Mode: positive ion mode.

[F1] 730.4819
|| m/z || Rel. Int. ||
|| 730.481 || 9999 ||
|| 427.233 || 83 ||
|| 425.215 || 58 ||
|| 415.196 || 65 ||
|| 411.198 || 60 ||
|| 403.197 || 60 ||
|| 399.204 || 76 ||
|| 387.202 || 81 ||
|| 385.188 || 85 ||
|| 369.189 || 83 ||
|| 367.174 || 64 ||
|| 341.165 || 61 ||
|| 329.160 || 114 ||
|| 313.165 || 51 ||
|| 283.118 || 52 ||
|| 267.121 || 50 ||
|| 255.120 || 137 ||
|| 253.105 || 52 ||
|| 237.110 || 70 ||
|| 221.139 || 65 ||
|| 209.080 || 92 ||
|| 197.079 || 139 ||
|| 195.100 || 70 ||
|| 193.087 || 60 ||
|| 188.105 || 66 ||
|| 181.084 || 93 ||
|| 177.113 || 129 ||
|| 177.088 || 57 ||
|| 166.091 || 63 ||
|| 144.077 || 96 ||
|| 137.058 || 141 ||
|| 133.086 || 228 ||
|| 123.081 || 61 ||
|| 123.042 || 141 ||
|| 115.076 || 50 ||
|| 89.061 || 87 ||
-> Low-mass fragments fit 133.086 C6H13O3+, 115.076 C6H11O2+. Retention time: 561 s.

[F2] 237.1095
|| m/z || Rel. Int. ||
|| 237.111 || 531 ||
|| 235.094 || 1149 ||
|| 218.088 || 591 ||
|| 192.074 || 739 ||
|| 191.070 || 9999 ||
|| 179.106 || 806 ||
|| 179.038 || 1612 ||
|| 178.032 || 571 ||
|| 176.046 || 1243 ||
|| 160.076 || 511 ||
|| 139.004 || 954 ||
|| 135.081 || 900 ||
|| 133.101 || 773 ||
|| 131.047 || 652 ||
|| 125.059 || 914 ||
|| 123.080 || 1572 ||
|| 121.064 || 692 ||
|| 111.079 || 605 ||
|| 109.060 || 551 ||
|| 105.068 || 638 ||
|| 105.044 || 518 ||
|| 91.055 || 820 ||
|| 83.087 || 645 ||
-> Low-mass fragments fit 105.044 C6H5N2+. Retention time: 239 s.

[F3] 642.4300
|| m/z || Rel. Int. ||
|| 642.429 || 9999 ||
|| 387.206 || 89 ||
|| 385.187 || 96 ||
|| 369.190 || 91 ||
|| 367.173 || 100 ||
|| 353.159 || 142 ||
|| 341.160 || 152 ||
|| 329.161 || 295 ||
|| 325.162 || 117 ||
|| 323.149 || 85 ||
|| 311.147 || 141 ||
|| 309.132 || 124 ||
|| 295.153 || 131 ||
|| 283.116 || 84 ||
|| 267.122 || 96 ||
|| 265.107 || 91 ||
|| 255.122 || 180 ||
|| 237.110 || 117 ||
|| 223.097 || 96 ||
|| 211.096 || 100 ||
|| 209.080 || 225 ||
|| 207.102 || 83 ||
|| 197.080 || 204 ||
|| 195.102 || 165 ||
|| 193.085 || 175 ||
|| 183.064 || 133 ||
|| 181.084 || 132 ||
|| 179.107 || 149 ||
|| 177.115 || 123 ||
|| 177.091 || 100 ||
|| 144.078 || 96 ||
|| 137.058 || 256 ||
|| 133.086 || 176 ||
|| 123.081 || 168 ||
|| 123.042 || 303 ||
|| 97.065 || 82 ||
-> Low-mass fragments fit 133.086 C6H13O3+, 97.065 C6H9O+. Retention time: 568 s.

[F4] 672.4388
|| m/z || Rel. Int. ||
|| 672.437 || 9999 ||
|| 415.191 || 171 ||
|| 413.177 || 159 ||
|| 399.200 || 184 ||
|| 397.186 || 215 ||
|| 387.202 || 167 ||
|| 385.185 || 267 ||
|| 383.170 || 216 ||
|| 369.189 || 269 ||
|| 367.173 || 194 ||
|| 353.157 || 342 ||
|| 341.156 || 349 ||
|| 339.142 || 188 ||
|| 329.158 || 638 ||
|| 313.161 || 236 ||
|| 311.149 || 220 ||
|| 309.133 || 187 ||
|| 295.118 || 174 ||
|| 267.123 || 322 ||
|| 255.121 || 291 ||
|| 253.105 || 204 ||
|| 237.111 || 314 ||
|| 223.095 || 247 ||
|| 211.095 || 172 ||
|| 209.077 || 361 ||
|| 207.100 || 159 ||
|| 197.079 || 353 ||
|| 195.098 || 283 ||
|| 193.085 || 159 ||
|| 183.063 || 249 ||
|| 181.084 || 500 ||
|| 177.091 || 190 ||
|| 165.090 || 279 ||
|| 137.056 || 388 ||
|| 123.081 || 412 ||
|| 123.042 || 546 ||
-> Unknown. Retention time: 529 s.

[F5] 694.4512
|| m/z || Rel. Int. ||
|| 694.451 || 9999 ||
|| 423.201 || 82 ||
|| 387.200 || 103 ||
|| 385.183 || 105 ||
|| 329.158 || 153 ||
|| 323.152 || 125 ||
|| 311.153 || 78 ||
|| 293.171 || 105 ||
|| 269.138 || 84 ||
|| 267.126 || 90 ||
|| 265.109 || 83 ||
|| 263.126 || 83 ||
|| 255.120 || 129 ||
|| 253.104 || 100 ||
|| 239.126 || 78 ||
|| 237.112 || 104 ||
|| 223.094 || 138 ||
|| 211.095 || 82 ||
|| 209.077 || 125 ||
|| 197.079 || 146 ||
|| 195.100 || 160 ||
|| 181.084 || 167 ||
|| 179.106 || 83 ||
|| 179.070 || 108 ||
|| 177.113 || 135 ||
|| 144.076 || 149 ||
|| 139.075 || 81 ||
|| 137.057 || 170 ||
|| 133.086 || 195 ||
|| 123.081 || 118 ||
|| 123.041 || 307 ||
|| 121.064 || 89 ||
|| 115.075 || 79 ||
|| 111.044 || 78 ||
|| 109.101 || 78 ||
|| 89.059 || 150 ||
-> Low-mass fragments fit 144.076 C5H10N3O2+, 133.086 C6H13O3+, 115.075 C6H11O2+, 111.044 C6H7O2+, 109.101 C8H13+, 89.059 C4H9O2+. Retention time: 527 s.

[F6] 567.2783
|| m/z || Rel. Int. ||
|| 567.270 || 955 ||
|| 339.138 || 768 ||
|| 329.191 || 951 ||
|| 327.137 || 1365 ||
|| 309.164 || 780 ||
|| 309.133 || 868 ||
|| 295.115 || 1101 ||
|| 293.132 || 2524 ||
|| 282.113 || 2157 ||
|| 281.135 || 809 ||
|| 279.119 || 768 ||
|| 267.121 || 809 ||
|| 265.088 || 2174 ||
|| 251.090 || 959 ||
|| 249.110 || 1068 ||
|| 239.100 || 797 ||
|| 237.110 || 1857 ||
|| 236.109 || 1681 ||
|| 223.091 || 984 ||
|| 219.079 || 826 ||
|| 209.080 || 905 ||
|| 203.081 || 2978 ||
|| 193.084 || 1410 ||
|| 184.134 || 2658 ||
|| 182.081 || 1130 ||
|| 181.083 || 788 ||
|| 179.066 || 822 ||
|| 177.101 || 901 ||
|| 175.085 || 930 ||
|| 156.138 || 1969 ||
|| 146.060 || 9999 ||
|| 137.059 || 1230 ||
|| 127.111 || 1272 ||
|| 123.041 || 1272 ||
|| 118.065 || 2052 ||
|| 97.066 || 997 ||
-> Best ion formula, uncertain: C30H39N4O7+. (p = 0.54). Retention time: 343 s.
Fragment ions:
- 329.191: C24H25O+
- 327.137: C23H19O2+
- 295.115: C13H17N3O5+•
- 293.132: C23H17+
- 282.113: C17H16NO3+
- 281.135: C10H21N2O7+
- 279.119: C10H19N2O7+
- 223.091: C7H15N2O6+
- 219.079: C16H11O+
- 203.081: C11H11N2O2+
- 193.084: C9H11N3O2+•
- 184.134: C10H18NO2+
- 182.081: C9H12NO3+
- 179.066: C5H11N2O5+
- 175.085: C10H11N2O+
- 156.138: C9H18NO+
- 146.060: C9H8NO+
- 127.111: C8H15O+
- 118.065: C8H8N+

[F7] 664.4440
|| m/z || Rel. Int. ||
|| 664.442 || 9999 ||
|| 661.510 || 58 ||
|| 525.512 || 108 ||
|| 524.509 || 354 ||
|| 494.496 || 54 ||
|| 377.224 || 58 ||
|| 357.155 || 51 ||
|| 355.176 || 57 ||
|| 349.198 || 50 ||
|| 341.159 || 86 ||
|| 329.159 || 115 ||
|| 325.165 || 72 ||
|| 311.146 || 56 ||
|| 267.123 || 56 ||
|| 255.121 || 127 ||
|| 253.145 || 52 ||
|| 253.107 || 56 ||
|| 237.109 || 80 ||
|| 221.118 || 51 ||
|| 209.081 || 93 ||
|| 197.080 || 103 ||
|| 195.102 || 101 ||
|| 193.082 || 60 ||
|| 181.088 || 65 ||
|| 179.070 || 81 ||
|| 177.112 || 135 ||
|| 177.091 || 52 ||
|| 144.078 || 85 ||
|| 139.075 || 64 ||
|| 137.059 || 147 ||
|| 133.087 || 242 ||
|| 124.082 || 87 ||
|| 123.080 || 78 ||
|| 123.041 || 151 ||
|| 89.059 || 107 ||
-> Low-mass fragments fit 89.059 C4H9O2+. Retention time: 565 s.

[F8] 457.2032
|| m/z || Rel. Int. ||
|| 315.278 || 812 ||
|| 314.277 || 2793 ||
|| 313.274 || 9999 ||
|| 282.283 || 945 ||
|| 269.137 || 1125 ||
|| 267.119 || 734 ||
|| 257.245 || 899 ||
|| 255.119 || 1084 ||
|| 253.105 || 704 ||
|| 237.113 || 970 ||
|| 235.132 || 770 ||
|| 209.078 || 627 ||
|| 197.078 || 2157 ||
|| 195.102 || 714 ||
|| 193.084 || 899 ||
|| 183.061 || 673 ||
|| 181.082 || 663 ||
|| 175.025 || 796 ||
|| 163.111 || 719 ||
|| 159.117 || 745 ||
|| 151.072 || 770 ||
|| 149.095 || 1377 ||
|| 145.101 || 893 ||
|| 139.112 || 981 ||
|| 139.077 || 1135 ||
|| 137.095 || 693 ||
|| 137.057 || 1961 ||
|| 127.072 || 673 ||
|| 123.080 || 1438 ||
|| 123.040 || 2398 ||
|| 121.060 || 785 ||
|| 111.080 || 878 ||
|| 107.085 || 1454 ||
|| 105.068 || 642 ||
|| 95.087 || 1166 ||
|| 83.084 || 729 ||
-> Low-mass fragments fit 145.101 C11H13+, 139.112 C9H15O+, 107.085 C8H11+. Retention time: 410 s.

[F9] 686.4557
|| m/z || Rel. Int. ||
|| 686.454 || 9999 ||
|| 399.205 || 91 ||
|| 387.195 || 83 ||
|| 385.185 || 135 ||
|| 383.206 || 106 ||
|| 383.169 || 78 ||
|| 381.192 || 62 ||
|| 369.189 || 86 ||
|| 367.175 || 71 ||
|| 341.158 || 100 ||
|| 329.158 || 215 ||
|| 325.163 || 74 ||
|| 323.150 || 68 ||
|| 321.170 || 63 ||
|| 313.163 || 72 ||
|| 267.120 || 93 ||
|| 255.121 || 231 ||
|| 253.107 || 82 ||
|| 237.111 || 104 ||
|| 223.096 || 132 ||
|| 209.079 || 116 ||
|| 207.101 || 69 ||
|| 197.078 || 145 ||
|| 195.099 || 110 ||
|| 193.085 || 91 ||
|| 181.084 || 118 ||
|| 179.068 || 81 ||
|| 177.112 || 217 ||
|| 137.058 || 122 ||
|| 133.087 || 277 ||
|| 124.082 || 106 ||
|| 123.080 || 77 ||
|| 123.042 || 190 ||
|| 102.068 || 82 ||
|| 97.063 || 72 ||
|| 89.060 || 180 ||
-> Low-mass fragments fit 89.060 C4H9O2+. Retention time: 563 s.

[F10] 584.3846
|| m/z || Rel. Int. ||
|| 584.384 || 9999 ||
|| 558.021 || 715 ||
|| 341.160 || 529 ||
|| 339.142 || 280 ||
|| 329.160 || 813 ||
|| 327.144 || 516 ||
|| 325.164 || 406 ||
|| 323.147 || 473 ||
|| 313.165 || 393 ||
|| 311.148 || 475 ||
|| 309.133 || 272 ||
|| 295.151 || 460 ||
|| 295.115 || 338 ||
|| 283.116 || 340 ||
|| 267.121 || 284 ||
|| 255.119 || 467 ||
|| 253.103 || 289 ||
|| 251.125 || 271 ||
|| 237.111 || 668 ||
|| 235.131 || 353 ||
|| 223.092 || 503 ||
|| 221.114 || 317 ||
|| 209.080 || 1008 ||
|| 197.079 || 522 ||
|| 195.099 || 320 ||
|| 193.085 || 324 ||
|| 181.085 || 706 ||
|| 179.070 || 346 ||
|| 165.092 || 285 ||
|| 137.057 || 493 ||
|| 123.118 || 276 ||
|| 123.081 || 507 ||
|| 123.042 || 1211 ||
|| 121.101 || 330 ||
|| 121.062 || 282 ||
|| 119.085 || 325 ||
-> Low-mass fragments fit 121.101 C9H13+, 119.085 C9H11+. Retention time: 534 s.

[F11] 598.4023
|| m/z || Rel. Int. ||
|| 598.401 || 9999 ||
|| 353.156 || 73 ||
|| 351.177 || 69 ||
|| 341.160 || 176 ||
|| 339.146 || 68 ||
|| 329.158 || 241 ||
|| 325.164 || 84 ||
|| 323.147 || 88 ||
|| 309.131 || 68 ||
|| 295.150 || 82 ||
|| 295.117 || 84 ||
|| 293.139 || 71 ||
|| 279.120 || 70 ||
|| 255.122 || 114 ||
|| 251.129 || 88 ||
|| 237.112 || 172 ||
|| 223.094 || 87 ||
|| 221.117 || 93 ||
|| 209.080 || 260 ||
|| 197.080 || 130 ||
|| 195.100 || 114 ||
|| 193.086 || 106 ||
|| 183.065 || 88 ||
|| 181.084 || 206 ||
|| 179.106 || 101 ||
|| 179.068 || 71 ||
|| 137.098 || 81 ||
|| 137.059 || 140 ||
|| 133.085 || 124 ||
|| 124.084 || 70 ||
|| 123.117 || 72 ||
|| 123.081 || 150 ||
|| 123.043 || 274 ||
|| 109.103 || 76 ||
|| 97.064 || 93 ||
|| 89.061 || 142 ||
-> Low-mass fragments fit 123.117 C9H15+. Retention time: 569 s.

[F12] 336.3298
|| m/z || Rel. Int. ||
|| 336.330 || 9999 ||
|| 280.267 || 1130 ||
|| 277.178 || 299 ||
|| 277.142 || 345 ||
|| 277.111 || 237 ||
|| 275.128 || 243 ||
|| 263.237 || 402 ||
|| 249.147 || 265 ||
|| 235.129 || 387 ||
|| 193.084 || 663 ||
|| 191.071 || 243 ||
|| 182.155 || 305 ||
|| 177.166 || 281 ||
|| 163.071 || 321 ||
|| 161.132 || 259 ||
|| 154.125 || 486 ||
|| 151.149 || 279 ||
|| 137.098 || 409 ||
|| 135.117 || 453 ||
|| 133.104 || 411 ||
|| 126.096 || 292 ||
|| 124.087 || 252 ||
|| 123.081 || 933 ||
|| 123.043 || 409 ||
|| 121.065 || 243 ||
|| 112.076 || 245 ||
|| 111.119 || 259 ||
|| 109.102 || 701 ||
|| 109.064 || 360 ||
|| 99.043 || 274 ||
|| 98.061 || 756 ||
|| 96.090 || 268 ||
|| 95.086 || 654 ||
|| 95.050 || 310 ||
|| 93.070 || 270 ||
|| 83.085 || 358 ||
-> Precursor loses C4H8 to 280.267. Low-mass fragments fit 135.117 C10H15+, 121.065 C8H9O+, 112.076 C6H10NO+, 109.102 C8H13+, 98.061 C5H8NO+, 95.086 C7H11+, 93.070 C7H9+, 83.085 C6H11+. Retention time: 567 s.

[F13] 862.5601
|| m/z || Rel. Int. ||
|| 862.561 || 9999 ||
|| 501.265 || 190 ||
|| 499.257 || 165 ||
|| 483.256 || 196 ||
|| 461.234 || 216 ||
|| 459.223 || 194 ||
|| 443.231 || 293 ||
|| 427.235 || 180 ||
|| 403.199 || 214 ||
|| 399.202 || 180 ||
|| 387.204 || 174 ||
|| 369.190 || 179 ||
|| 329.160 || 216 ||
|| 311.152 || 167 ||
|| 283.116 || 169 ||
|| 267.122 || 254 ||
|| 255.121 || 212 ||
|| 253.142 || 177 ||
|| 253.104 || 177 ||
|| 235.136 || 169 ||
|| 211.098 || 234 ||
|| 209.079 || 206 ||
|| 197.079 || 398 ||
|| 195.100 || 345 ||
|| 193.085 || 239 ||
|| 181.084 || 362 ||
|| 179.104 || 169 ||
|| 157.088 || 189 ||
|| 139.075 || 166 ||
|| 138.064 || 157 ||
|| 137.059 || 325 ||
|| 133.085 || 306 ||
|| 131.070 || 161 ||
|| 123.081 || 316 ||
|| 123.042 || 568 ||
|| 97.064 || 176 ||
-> Low-mass fragments fit 131.070 C6H11O3+. Retention time: 555 s.

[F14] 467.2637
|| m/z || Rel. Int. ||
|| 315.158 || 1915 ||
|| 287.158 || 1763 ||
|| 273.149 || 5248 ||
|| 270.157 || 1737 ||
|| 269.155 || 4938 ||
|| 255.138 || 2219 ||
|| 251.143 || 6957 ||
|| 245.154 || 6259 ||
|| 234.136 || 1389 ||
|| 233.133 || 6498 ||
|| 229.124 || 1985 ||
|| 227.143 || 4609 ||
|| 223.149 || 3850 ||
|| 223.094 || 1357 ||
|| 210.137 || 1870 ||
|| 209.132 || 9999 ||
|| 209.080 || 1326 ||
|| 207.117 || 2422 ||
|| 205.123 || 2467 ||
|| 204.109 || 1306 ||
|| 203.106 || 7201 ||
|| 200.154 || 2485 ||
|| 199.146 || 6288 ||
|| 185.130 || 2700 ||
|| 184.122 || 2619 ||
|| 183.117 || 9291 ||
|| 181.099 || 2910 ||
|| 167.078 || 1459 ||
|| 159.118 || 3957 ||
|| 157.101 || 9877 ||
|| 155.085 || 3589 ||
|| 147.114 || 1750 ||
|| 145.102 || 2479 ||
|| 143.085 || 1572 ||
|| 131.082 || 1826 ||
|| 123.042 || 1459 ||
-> Best ion formula, uncertain: C25H39O8+. Another ion of the same compound would help confirm this. Retention time: 323 s.

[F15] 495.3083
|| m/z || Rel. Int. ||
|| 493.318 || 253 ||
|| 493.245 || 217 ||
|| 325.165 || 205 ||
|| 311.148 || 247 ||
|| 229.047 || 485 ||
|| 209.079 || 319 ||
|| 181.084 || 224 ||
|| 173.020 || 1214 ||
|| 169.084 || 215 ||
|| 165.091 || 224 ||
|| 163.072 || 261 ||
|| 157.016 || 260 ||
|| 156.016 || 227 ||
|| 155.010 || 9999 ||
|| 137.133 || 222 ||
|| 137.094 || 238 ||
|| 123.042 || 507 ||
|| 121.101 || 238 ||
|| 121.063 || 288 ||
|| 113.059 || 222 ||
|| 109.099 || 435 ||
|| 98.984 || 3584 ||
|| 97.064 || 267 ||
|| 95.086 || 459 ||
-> Tentatively the lipid LPG O-18:2 (C24H47O8P, [M+H]+). (p = 0.57). Retention time: 450 s.
Fragment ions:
- 229.047: C6H14O7P+
- 173.020: C3H10O6P+
- 155.010: C3H8O5P+
- 98.984: H4O4P+
- 95.086: C7H11+

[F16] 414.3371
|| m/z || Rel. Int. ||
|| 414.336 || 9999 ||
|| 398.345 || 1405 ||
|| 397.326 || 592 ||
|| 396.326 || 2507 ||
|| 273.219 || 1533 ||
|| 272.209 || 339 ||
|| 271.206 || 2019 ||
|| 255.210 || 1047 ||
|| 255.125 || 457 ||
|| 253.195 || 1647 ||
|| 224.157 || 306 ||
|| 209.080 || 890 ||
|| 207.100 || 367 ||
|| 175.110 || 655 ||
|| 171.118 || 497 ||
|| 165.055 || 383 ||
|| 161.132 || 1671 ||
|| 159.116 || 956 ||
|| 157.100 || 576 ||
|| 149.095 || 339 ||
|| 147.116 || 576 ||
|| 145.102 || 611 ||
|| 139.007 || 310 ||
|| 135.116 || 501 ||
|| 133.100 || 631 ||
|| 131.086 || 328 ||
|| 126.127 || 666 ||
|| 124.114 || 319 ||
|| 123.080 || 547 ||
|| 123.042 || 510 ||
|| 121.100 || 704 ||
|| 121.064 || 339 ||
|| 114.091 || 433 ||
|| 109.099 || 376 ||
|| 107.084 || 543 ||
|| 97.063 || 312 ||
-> [M+H]+ of C27H43NO2; probably Solasodine, CC1CCC2(NC1)OC1CC3C4CC=C5CC(O)CCC5(C)C4CCC3(C)C1C2C or a near isomer. (p = 0.89). Retention time: 334 s.
Fragment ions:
- 414.336: C27H44NO2+ precursor
- 396.326: C27H42NO+ (loss of H2O)
- 271.206: C19H27O+ (loss of C8H17NO)
- 255.210: C19H27+ (loss of C8H17NO2)
- 253.195: C19H25+ (loss of C8H19NO2)
- 161.132: C12H17+
- 159.116: C12H15+
- 157.100: C12H13+
- 147.116: C11H15+
- 135.116: C10H15+
- 131.086: C10H11+
- 126.127: C8H16N+
- 121.100: C9H13+
- 121.064: C8H9O+
- 114.091: C6H12NO+
- 107.084: C8H11+
Ranked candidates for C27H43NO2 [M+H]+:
- Solasodine, CC1CCC2(NC1)OC1CC3C4CC=C5CC(O)CCC5(C)C4CCC3(C)C1C2C 0.36
- CC1=C(CCC(C)CN)OC2CC3C4CC=C5CC(O)CCC5(C)C4CCC3(C)C12 0.05
- CC1CCC2(NC1)OC1CC3C4CC=C5CC(O)CCC5(C)C4CCC3C1(C)C2C 0.03
- CC1CCC2(NC1)OC1CC3C4CCC5CCC=C(O)C5(C)C4CCC3(C)C1C2C 0.03
- not listed 0.53

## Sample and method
Species named by the depositors: Homo sapiens
Mass spectrometer: maXis
This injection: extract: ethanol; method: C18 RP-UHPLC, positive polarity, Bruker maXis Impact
Title: CIAO C18-LC-MS/MS Positive Polarity
Keywords: fecal, plasma, food
